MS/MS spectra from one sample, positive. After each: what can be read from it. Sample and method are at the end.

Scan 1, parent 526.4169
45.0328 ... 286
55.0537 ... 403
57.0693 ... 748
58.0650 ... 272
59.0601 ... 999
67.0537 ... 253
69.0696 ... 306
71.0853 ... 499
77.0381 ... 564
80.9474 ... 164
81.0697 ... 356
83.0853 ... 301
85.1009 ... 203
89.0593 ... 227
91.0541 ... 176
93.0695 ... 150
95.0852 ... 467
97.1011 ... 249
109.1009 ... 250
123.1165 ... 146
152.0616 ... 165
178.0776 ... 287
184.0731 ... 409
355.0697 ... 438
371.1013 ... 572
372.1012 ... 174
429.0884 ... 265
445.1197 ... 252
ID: Low-mass fragments fit 95.0852 C7H11+, 71.0853 C5H11+, 59.0601 C2H7N2+. tR 17.1 min.

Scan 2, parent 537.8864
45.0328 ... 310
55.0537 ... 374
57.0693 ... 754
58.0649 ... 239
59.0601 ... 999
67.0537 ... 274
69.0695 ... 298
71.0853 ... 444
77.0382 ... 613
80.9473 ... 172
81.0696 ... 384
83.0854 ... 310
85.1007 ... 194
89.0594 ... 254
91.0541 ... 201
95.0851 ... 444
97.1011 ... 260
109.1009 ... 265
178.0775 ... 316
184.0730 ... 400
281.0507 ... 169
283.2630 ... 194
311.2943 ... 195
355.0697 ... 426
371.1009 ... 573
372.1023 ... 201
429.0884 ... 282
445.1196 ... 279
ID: Low-mass fragments fit 77.0382 C6H5+, 71.0853 C5H11+, 59.0601 C2H7N2+. tR 17.2 min.

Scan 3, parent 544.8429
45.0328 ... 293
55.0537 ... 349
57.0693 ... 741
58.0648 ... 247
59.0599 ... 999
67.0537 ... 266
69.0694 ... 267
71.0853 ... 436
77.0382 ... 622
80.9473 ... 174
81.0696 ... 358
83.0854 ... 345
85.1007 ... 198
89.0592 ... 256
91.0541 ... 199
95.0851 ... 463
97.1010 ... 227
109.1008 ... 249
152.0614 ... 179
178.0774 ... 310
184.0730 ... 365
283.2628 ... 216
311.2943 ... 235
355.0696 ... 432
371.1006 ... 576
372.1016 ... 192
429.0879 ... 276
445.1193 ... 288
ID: Low-mass fragments fit 95.0851 C7H11+, 81.0696 C6H9+, 71.0853 C5H11+. tR 17.2 min.

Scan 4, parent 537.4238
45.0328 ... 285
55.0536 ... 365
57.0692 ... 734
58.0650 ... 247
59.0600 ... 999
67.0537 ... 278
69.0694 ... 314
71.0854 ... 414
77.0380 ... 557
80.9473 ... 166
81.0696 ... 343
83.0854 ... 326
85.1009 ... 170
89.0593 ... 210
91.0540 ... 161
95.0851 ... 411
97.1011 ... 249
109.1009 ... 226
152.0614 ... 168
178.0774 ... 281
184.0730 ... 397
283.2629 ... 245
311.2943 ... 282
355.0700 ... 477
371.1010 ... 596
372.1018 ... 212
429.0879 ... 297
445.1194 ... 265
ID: Low-mass fragments fit 81.0696 C6H9+, 71.0854 C5H11+, 59.0600 C2H7N2+. tR 17.2 min.

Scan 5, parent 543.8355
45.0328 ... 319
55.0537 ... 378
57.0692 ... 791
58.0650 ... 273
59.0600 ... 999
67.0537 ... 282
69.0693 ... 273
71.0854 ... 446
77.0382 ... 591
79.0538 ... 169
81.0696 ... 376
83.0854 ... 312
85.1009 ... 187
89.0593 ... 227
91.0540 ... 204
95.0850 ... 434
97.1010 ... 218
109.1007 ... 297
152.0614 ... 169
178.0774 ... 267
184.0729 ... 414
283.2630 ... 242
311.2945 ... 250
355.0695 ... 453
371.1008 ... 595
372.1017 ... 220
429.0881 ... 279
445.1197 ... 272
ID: Low-mass fragments fit 77.0382 C6H5+, 71.0854 C5H11+, 59.0600 C2H7N2+. tR 17.2 min.

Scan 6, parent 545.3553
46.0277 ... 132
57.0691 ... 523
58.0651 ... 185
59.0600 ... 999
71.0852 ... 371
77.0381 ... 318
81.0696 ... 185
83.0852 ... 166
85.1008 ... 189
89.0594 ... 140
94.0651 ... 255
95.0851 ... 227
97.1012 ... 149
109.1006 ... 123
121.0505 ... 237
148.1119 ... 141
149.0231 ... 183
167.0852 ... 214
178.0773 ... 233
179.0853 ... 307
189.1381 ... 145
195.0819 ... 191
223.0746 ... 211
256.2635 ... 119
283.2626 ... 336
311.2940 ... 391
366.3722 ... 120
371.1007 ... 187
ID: Low-mass fragments fit 94.0651 C6H8N+, 71.0852 C5H11+, 59.0600 C2H7N2+. tR 17.2 min.

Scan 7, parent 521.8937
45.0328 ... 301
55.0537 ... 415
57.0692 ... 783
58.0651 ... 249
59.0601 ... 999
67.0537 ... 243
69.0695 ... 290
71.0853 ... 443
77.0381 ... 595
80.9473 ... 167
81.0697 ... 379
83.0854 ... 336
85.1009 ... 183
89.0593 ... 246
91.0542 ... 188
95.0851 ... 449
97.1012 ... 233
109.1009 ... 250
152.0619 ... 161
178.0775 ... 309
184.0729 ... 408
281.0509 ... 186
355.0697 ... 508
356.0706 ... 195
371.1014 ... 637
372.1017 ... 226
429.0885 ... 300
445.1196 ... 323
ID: Low-mass fragments fit 81.0697 C6H9+, 71.0853 C5H11+, 59.0601 C2H7N2+. tR 17.2 min.

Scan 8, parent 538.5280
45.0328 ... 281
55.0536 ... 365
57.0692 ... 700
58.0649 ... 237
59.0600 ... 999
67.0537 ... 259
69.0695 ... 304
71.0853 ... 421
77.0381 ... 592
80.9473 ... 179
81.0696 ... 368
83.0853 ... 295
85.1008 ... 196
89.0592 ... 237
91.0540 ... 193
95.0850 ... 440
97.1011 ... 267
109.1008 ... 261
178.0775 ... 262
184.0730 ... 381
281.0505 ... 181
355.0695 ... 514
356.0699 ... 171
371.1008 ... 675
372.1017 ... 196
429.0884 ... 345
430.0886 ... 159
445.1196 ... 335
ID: Low-mass fragments fit 81.0696 C6H9+, 71.0853 C5H11+, 59.0600 C2H7N2+. tR 17.2 min.

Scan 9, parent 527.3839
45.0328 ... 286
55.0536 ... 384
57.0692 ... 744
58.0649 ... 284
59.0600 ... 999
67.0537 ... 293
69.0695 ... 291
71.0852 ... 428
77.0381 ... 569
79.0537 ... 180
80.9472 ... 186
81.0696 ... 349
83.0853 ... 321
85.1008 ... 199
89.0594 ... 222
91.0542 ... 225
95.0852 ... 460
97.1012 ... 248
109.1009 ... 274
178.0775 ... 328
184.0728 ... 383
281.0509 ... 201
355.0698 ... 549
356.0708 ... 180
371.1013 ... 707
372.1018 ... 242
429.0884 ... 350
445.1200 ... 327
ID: Low-mass fragments fit 95.0852 C7H11+, 71.0852 C5H11+, 59.0600 C2H7N2+. tR 17.3 min.

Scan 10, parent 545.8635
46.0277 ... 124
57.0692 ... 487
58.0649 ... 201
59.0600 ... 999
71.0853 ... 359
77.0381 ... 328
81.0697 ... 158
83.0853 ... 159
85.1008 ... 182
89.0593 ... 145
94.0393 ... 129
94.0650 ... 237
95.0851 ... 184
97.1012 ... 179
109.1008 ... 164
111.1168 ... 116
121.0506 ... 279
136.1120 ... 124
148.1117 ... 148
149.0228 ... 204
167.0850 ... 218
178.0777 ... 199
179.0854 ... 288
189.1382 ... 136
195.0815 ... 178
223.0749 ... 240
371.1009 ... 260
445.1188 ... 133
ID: Low-mass fragments fit 94.0650 C6H8N+, 71.0853 C5H11+, 59.0600 C2H7N2+. tR 17.3 min.

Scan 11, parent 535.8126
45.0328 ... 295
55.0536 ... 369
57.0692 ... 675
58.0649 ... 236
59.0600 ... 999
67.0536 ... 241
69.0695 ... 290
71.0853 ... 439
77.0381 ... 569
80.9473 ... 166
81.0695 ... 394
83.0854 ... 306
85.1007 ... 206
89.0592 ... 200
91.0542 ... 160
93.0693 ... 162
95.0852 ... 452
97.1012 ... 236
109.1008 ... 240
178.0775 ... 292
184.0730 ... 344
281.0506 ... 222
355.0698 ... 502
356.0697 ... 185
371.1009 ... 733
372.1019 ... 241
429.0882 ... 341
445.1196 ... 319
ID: Low-mass fragments fit 95.0852 C7H11+, 71.0853 C5H11+, 59.0600 C2H7N2+. tR 17.3 min.

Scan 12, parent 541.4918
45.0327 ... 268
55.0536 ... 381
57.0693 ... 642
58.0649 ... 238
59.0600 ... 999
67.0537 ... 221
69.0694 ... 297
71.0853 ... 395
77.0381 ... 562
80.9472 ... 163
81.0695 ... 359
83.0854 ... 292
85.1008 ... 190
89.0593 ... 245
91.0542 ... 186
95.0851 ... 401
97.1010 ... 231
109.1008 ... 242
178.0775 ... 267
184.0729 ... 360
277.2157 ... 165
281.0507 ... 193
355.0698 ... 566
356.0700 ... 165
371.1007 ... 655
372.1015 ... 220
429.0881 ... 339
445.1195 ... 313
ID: Low-mass fragments fit 81.0695 C6H9+, 71.0853 C5H11+, 59.0600 C2H7N2+. tR 17.3 min.

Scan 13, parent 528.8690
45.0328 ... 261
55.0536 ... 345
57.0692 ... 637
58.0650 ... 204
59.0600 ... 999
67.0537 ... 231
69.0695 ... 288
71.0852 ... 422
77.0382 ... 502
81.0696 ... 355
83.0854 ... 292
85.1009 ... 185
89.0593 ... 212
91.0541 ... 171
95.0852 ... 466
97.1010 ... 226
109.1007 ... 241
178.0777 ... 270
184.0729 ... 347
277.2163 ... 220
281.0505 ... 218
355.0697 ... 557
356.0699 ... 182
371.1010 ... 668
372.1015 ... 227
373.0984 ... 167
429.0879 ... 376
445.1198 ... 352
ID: Low-mass fragments fit 95.0852 C7H11+, 77.0382 C6H5+, 59.0600 C2H7N2+. tR 17.3 min.

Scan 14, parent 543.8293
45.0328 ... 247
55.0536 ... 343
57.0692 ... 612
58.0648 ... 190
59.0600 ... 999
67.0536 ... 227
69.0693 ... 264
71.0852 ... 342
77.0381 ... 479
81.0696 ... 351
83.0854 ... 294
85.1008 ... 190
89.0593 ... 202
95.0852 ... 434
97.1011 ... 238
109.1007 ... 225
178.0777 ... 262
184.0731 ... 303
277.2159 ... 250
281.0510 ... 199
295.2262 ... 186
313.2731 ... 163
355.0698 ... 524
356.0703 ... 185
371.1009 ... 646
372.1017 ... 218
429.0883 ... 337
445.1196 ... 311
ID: Low-mass fragments fit 95.0852 C7H11+, 81.0696 C6H9+, 59.0600 C2H7N2+. tR 17.3 min.

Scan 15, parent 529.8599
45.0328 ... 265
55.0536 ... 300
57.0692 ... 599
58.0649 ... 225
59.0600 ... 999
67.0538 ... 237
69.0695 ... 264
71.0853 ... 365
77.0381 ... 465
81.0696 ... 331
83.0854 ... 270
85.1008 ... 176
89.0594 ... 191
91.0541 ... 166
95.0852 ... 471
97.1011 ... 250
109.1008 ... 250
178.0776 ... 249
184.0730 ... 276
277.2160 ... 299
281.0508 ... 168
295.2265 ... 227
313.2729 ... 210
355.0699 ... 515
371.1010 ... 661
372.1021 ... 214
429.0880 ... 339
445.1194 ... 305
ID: Low-mass fragments fit 95.0852 C7H11+, 71.0853 C5H11+, 59.0600 C2H7N2+. tR 17.3 min.

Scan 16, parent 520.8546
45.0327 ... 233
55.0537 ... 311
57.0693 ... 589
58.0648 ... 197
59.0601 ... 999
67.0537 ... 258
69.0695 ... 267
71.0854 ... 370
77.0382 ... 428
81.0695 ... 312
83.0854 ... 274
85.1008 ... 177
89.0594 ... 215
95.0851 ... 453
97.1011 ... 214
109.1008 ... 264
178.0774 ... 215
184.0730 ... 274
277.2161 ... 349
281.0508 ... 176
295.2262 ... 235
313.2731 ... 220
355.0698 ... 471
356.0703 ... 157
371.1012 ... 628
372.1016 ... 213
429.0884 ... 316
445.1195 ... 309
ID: Low-mass fragments fit 81.0695 C6H9+, 71.0854 C5H11+, 59.0601 C2H7N2+. tR 17.3 min.

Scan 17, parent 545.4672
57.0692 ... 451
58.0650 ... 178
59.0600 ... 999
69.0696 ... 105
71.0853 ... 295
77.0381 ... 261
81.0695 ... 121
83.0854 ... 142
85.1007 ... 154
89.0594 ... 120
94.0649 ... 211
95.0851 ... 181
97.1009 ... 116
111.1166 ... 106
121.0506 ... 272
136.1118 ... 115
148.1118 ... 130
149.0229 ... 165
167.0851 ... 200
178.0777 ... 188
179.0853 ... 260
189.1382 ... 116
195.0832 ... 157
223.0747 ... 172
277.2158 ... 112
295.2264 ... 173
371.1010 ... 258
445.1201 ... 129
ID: Low-mass fragments fit 94.0649 C6H8N+, 71.0853 C5H11+, 59.0600 C2H7N2+. tR 17.4 min.

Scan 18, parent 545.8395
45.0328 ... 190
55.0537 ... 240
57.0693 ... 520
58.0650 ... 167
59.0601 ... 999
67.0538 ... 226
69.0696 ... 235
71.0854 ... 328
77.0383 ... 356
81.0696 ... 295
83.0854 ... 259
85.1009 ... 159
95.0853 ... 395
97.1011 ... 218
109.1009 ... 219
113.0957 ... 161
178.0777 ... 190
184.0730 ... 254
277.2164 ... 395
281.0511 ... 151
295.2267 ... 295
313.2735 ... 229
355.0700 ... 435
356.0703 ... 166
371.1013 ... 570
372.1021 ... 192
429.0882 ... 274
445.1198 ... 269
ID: Low-mass fragments fit 95.0853 C7H11+, 77.0383 C6H5+, 59.0601 C2H7N2+. tR 17.4 min.

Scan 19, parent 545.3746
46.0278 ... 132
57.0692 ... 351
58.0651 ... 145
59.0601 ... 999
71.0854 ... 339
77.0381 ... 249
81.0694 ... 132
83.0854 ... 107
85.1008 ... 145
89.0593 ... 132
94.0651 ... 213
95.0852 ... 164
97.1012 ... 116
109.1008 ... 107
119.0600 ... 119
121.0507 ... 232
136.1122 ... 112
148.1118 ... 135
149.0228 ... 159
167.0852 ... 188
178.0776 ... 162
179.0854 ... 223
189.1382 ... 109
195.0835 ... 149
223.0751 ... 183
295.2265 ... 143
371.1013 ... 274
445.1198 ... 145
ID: Low-mass fragments fit 94.0651 C6H8N+, 71.0854 C5H11+, 59.0601 C2H7N2+. tR 17.4 min.

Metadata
Source given for the study: Water
Method: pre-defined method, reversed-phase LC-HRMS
Material: drinking water passive sampler extract
MassIVE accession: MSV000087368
